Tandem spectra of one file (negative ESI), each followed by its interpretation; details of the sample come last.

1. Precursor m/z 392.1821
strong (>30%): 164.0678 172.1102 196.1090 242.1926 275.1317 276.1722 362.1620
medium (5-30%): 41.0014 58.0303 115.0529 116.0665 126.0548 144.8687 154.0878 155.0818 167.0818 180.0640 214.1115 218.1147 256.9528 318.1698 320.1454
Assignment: Candidate ion formulas, none certain: C19H26N3O6- (75% of fragment height). Small ions: 58.0303 C2H4NO-. The spectrum may be mixed. Observed at 212 s.

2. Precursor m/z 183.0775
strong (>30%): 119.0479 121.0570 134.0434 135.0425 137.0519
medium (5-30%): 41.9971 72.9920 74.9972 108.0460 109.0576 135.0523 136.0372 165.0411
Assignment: Mass differences fit C2H5NO2 to 108.0460. Small ions: 108.0460 C6H6NO-, 72.9920 C2HO3-. Observed at 217 s.

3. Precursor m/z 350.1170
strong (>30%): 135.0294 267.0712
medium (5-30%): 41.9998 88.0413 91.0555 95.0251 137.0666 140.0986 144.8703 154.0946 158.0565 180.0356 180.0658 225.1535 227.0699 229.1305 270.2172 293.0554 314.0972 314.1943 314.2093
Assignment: Candidate ion formulas, none certain: C16H20N3O4S- (68% of fragment height). Mass differences fit 2 H2O to 314.0972. Small ions: 91.0555 C7H7-, 88.0413 C3H6NO2-. Observed at 213 s.

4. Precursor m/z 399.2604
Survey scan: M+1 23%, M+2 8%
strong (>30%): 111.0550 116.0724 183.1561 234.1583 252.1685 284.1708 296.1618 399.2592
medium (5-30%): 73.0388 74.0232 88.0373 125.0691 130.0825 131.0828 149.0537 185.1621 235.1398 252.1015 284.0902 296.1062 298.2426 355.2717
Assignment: Mass differences fit CO2 to 355.2717. Small ions: 116.0724 C5H10NO2-. Observed at 219 s.

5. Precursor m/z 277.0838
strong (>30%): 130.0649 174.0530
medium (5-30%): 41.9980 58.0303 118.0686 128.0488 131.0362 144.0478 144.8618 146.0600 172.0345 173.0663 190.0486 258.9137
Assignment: Peaks explained: 146.0600 C9H8NO-, 130.0649 C9H8N-, 58.0303 C2H4NO-, 41.9980 CNO-. C13H13N2O5-; most likely C13H14N2O5 as [M-H]-. No structure assigned. Confidence 0.86. Observed at 218 s.
Structure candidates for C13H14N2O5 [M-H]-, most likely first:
  2-acetamido-4-(2-formamidophenyl)-4-oxobutanoic acid, CC(=O)NC(CC(=O)c1ccccc1NC=O)C(=O)O (in silico) 0.05
  CC(=O)NC(CC1(O)C(=O)Nc2ccccc21)C(=O)O (in silico) 0.04
  CC(=O)N1C(C(=O)O)CC2(O)c3ccccc3NC12O 0.03
  none of these 0.88

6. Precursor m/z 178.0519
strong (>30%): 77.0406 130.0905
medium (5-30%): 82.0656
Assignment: Tentative composition C9H8NO3-. Some main peaks are unassigned, so the spectrum may be mixed. Observed at 213 s.

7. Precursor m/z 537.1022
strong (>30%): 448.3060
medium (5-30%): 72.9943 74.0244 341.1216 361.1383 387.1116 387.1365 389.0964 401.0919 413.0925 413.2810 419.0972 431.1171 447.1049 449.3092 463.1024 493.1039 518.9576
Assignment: Mass differences fit C2H2O3 to 463.1024. Small ions: 74.0244 C2H4NO2-, 72.9943 C2HO3-. Observed at 213 s.

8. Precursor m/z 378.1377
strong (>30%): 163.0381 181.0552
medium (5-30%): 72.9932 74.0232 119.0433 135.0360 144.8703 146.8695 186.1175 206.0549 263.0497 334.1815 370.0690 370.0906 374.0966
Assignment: Tentative composition C22H20NO5-. A better scan would help confirm this. Some main peaks are unassigned, so the spectrum may be mixed. Observed at 217 s.

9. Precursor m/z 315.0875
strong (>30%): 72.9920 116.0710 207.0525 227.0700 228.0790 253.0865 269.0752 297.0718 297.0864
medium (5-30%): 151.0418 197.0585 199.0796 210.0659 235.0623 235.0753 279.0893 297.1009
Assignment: Fragments: 253.0865 C16H13O3-, 235.0753 C16H11O2-, 235.0623 C12H11O5-, 227.0700 C14H11O3-, 72.9920 C2HO3-. Tentative composition C17H15O6-. Some main peaks are unassigned, so the spectrum may be mixed. Observed at 216 s.

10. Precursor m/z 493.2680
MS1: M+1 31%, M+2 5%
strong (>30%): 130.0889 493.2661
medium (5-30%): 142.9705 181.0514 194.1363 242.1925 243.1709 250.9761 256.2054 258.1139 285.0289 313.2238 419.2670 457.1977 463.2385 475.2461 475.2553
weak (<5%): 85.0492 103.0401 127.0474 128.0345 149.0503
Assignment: Mass differences fit H2O to 475.2553, C2H2O3 to 419.2670. Small ions: 103.0401 C4H7O3-. Observed at 219 s.

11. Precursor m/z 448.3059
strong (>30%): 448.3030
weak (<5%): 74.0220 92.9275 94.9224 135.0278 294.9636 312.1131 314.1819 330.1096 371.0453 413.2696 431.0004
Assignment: Tentative composition C26H42NO5-. Observed at 213 s.

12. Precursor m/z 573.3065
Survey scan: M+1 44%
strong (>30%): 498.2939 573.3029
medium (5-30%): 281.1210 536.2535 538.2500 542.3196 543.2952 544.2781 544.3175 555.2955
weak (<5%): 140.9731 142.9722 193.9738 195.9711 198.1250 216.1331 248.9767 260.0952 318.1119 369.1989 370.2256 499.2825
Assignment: Mass differences fit H2O to 555.2955, CH2O to 543.2952, C8H13NO5 to 370.2256. Observed at 218 s.

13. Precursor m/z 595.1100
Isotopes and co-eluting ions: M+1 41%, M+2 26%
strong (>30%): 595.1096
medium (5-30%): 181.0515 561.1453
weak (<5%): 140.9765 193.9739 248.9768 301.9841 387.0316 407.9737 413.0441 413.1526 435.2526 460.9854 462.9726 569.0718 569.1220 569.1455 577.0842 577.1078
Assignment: Tentative composition C29H23O14-. Another ion of the same compound would help confirm this. Observed at 217 s.

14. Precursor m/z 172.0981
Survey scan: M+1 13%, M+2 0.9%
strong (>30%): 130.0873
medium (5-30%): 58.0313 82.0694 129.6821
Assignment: C8H14NO3-; most likely C8H15NO3 as [M-H]-. No structure assigned. Likely class: Carboxylic acids and derivatives. Confidence 1.00. Observed at 213 s.
Structure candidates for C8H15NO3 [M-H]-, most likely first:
  N-acetyl-l-leucine, CC(=O)NC(CC(C)C)C(=O)O 0.17
  N-acetyl-d-norleucine, CCCCC(NC(C)=O)C(=O)O 0.12
  N-Acetyl-allo-isoleucine, CCC(C)C(NC(C)=O)C(=O)O 0.08
  none of these 0.63

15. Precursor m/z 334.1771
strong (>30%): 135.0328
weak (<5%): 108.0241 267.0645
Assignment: Tentative composition C17H24N3O4-. Confidence 0.51. Observed at 210 s.

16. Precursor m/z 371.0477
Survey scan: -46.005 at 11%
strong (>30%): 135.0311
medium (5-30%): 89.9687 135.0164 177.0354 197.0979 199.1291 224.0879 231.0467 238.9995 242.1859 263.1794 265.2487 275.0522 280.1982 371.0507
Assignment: Candidate ion formulas, none certain: C15H16ClN2O5S- (61% of fragment height). Observed at 212 s.

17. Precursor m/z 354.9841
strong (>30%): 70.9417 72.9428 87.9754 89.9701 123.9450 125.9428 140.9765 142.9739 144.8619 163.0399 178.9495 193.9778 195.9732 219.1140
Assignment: Reads as inorganic or metal-containing ion. Confidence 0.65. The spectrum may be mixed. Observed at 210 s.

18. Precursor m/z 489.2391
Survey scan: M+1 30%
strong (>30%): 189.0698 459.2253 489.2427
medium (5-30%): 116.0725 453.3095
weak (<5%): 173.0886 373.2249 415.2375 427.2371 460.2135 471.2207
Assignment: Candidate ion formulas, none certain: C27H35F2N2O2S- (87% of fragment height); C29H33N2O5- (80% of fragment height). The first would be C27H36F2N2O2S as [M-H]-. Assuming C27H35F2N2O2S-: peaks explained: 460.2135 C26H32F2NO2S-, 459.2253 C26H33F2N2OS-, 116.0725 C5H10NO2-. Mass differences fit CH2O to 459.2253. Observed at 209 s.

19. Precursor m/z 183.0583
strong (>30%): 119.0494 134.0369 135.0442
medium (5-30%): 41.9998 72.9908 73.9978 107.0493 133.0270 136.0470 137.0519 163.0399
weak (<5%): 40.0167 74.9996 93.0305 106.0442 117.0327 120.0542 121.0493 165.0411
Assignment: Candidate ion formulas, none certain: C9H12O2P- (52% of fragment height). Mass differences fit CH2O2 to 137.0519. Observed at 216 s.

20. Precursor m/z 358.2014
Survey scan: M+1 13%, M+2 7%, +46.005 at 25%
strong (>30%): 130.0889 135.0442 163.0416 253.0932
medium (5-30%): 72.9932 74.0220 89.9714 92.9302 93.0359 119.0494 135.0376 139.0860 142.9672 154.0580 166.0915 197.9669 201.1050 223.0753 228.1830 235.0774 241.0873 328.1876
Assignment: Small ions: 72.9932 C2HO3-. Observed at 217 s.

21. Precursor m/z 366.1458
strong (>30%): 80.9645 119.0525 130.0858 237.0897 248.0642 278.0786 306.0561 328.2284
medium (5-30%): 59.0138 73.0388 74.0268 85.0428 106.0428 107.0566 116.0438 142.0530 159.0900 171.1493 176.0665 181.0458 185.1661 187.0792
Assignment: Tentative composition C20H20N3O4-. A better scan would help confirm this. Some main peaks are unassigned, so the spectrum may be mixed. Observed at 214 s.

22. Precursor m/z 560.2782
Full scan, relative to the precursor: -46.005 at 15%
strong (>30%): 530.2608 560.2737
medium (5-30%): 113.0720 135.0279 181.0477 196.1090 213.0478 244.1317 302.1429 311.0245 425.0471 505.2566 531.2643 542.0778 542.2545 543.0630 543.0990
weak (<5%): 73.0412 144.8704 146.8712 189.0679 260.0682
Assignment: Small ions: 113.0720 C5H9N2O-, 73.0412 C2H5N2O-. Observed at 214 s.

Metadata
Sample origin: Homo sapiens
Instrument: ABI Sciex 6600 TripleTOF
Study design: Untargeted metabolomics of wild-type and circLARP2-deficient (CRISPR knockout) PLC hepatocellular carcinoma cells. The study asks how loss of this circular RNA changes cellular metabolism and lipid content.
Genotype: wild type
Material: Cultured cells
Strain: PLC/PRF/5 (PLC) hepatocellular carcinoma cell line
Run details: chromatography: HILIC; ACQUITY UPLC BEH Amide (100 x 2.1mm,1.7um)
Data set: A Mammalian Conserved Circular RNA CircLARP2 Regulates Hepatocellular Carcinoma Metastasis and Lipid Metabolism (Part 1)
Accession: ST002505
